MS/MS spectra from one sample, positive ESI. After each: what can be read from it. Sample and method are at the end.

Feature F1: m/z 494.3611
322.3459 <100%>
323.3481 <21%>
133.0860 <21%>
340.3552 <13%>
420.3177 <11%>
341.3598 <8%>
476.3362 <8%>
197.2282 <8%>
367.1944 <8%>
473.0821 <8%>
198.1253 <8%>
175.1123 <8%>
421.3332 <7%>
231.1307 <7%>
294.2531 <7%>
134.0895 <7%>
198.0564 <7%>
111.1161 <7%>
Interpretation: Probably LPE O-20:1, C25H52NO6P, as [M+H]+. Confidence 0.74. Retention 7.7 min.
Fragment ions: 111.1161 C8H15+; 175.1123 C12H15O+; 198.1253 C7H21NO3P+; 322.3459 C22H44N+; 340.3552 C22H46NO+

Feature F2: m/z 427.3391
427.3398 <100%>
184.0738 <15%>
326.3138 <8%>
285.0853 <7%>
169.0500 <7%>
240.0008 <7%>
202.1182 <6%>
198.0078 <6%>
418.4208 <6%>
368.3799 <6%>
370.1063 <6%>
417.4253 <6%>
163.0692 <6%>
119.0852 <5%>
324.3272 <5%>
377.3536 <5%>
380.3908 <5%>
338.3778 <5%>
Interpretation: Small ions: 119.0852 C9H11+. Formula: undetermined. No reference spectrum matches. Retention 8.2 min.

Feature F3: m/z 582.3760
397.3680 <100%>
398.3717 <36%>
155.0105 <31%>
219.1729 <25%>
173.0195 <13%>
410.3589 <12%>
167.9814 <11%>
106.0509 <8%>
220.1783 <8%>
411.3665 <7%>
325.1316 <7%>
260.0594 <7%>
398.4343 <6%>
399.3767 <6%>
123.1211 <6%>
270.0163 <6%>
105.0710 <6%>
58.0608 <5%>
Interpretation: Tentative composition C28H57NO9P+. Confidence 0.81. Retention 8.3 min.
Fragment ions: 155.0105 C3H8O5P+; 219.1729 C15H23O+; 397.3680 C25H49O3+; 398.4343 C26H56NO+

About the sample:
Organism listed for the study: Pseudomonas aeruginosa group
Mass spectrometer: maXis
Health: cystic fibrosis
Material: sputum culture in artificial CF medium
Setting: pH 8
Study: WinCF pH Experiments
